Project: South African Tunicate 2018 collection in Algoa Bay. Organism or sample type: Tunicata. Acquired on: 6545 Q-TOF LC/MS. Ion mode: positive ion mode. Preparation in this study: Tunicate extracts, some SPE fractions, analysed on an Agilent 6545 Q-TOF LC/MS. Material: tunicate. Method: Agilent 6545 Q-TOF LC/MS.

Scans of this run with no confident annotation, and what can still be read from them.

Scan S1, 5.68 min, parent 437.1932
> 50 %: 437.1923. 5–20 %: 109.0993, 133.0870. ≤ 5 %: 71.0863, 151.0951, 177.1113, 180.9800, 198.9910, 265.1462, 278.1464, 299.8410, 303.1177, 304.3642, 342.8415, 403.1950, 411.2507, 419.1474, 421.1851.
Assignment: Best ion formula, uncertain: C24H30NaO6+. A better scan would help confirm this.

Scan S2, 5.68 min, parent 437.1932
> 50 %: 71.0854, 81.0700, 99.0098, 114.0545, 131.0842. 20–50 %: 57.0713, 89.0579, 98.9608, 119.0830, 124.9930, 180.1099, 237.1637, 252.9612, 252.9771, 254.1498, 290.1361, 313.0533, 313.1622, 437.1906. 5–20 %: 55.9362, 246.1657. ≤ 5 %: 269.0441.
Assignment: Best ion formula, uncertain: C24H30NaO6+. A better scan would help confirm this.

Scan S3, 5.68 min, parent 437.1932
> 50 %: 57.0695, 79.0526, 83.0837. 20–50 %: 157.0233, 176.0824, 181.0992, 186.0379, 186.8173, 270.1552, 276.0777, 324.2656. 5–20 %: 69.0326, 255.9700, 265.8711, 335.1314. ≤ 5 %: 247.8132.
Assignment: Best ion formula, uncertain: C24H30NaO6+. A better scan would help confirm this.

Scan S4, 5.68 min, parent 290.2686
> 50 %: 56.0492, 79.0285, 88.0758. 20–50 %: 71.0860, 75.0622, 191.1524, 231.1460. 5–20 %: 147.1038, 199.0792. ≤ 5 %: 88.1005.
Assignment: Best ion formula, uncertain: C16H36NO3+. (p = 0.61).
Candidates for C16H32O3 [M+NH4]+, with the chance of each: Hexadecanoic acid, 8-hydroxy-, (S)-, CCCCCCCCC(O)CCCCCCC(=O)O 0.10 | 7-hydroxyhexadecanoic acid, CCCCCCCCCC(O)CCCCCC(=O)O 0.05 | hexadecaneperoxoic acid, CCCCCCCCCCCCCCCC(=O)OO 0.03 | not listed 0.82
Peak assignments: 56.0492 = C3H6N+ | 71.0860 = C5H11+ | 88.0758 = C4H10NO+

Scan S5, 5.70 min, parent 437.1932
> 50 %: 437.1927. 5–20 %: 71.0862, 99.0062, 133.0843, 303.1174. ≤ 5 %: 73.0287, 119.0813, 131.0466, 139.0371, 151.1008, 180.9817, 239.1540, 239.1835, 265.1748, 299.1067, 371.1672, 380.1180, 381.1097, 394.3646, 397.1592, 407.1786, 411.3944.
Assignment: Best ion formula, uncertain: C24H30NaO6+. A better scan would help confirm this.

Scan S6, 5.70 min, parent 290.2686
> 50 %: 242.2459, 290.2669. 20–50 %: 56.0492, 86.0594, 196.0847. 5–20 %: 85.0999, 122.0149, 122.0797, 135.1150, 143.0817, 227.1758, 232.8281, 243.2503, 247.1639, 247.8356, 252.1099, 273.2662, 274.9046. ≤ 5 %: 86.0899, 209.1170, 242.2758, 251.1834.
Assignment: The ion is C16H36NO3+. A better scan would help confirm this.

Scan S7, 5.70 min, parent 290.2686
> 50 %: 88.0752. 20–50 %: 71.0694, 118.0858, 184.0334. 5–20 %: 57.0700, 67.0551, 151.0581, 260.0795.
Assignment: The ion is C16H36NO3+. (p = 0.98).
Candidates, with the chance of each: 16-hydroxypalmitic acid, O=C(O)CCCCCCCCCCCCCCCO as [M+NH4]+ 0.30 | hydroxyhexadecanoate, CCCCCCCCCCCCCCC(O)C(=O)O as [M+NH4]+ 0.07 | 1-[bis(2-hydroxyethyl)amino]dodecan-2-ol, CCCCCCCCCCC(O)CN(CCO)CCO as [M+H]+ 0.05 | not listed 0.58
Peak assignments: 57.0700 = C4H9+ | 67.0551 = C5H7+ | 88.0752 = C4H10NO+ | 118.0858 = C5H12NO2+

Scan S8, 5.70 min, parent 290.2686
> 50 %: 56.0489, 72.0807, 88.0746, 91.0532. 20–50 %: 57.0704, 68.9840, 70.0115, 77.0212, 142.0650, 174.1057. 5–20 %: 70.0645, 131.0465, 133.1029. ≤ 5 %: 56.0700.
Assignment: Best ion formula, uncertain: C16H36NO3+. (p = 0.89).
Candidates, with the chance of each: 16-hydroxypalmitic acid, O=C(O)CCCCCCCCCCCCCCCO as [M+NH4]+ 0.30 | Hexadecanoic acid, 8-hydroxy-, (S)-, CCCCCCCCC(O)CCCCCCC(=O)O as [M+NH4]+ 0.06 | hexadecaneperoxoic acid, CCCCCCCCCCCCCCCC(=O)OO as [M+NH4]+ 0.04 | 1-(3-ethoxypropylamino)-3-octoxypropan-2-ol, CCCCCCCCOCC(O)CNCCCOCC as [M+H]+ 0.03 | 7-hydroxyhexadecanoic acid, CCCCCCCCCC(O)CCCCCC(=O)O as [M+NH4]+ 0.03 | not listed 0.54
Peak assignments: 56.0489 = C3H6N+ | 57.0704 = C4H9+ | 70.0645 = C4H8N+ | 72.0807 = C4H10N+ | 88.0746 = C4H10NO+ | 91.0532 = C7H7+

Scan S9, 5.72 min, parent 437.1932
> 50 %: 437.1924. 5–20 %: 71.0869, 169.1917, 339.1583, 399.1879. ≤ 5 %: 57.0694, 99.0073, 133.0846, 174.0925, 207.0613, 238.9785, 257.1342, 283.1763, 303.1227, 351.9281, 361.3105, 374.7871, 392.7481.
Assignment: Best ion formula, uncertain: C24H30NaO6+. A better scan would help confirm this.

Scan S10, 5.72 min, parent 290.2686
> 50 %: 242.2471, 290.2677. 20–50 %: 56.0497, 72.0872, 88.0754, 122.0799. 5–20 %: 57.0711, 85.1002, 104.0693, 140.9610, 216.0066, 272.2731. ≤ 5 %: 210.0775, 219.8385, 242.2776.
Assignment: Likely formula C16H35NO3 ([M+H]+, ion C16H36NO3+). (p = 0.81).
Candidates for C16H32O3 [M+NH4]+, with the chance of each: hydroxyhexadecanoate, CCCCCCCCCCCCCCC(O)C(=O)O 0.17 | Hexadecanoic acid, 8-hydroxy-, (S)-, CCCCCCCCC(O)CCCCCCC(=O)O 0.04 | hexadecaneperoxoic acid, CCCCCCCCCCCCCCCC(=O)OO 0.03 | not listed 0.76
Peak assignments: 56.0497 = C3H6N+ | 85.1002 = C6H13+ | 88.0754 = C4H10NO+ | 242.2471 = C15H32NO+ (loss of CH4O2) | 290.2677 = C16H36NO3+ (precursor)

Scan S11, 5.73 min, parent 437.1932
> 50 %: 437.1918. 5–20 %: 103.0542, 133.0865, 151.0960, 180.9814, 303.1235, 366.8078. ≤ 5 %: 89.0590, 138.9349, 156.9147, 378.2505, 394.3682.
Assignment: Best ion formula, uncertain: C24H30NaO6+. A better scan would help confirm this. (p = 0.77).
Candidates for C24H30O6 [M+Na]+, with the chance of each: Eplerenone, COC(=O)C1CC2=CC(=O)CCC2(C)C23OC2CC2(C)C(CCC24CCC(=O)O4)C13 0.23 | not listed 0.77
Peak assignments: 103.0542 = C8H7+ | 151.0960 = C6H15O4+ | 303.1235 = C17H19O5+ | 437.1918 = C24H30NaO6+ (precursor)

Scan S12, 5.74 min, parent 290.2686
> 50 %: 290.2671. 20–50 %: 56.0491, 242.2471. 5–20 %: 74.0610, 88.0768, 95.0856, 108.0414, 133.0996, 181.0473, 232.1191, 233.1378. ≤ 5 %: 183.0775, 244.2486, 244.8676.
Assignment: Likely formula C16H35NO3 ([M+H]+, ion C16H36NO3+).

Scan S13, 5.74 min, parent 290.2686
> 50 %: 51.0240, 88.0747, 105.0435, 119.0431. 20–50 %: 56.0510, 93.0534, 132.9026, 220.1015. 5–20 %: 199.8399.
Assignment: Best ion formula, uncertain: C16H36NO3+.

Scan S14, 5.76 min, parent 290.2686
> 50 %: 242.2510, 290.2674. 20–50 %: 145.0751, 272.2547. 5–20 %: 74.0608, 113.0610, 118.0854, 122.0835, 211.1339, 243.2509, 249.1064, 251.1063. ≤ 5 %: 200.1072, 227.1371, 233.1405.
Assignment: Best ion formula, uncertain: C16H36NO3+.

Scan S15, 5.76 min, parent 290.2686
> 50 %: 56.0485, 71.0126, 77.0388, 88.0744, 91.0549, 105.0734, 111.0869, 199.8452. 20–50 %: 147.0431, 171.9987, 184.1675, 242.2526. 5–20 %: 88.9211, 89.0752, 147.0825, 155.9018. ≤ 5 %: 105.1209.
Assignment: Best ion formula, uncertain: C16H36NO3+. A better scan would help confirm this. Much of the strong signal is not assigned to this ion.

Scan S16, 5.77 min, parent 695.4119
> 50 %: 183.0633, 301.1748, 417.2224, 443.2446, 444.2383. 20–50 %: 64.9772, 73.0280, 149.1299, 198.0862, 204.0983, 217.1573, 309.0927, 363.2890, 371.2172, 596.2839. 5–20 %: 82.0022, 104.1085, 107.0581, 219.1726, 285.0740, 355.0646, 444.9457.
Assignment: Likely formula C39H60O9 ([M+Na]+, ion C39H60NaO9+). Class: Benzene and substituted derivatives. A better scan would help confirm this. (p = 0.88).
Peak assignments: 73.0280 = C3H5O2+ | 183.0633 = C7H12NaO4+ | 219.1726 = C13H24NaO+ | 285.0740 = C14H14NaO5+ | 309.0927 = C13H18NaO7+ | 363.2890 = C23H39O3+ | 371.2172 = C21H32NaO4+ | 417.2224 = C22H34NaO6+

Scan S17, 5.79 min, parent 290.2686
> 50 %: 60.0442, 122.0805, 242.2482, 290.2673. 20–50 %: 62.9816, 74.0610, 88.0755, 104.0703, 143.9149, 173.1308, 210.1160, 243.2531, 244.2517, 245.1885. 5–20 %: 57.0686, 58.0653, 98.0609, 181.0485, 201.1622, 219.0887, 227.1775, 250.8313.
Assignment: Best ion formula, uncertain: C16H36NO3+.

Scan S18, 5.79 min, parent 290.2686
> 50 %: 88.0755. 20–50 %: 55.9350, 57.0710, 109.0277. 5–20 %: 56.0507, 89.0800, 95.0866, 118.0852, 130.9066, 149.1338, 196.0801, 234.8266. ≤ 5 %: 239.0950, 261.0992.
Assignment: Best ion formula, uncertain: C16H36NO3+.

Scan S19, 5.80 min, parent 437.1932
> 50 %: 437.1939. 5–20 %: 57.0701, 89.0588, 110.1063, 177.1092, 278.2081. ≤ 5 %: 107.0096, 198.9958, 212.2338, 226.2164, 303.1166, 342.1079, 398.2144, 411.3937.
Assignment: Best ion formula, uncertain: C24H30NaO6+. A better scan would help confirm this.

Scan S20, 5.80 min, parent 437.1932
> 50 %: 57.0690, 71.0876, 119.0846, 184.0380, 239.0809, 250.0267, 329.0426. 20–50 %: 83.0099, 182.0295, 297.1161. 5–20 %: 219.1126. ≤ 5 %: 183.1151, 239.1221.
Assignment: Best ion formula, uncertain: C24H30NaO6+. A better scan would help confirm this.

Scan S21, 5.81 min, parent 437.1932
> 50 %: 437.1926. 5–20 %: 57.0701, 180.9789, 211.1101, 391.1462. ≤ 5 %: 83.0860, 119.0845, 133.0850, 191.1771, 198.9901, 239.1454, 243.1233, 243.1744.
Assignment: Best ion formula, uncertain: C24H30NaO6+. A better scan would help confirm this. (p = 0.77).
Candidates for C24H30O6 [M+Na]+, with the chance of each: Eplerenone, COC(=O)C1CC2=CC(=O)CCC2(C)C23OC2CC2(C)C(CCC24CCC(=O)O4)C13 0.23 | not listed 0.77
Peak assignments: 57.0701 = C4H9+ | 83.0860 = C6H11+ | 119.0845 = C9H11+ | 243.1233 = C12H19O5+ | 243.1744 = C17H23O+ | 437.1926 = C24H30NaO6+ (precursor)

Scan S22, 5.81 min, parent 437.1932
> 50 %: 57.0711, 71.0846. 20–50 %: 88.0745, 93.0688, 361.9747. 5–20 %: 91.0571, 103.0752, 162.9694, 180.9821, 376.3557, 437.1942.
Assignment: Best ion formula, uncertain: C24H30NaO6+. A better scan would help confirm this.
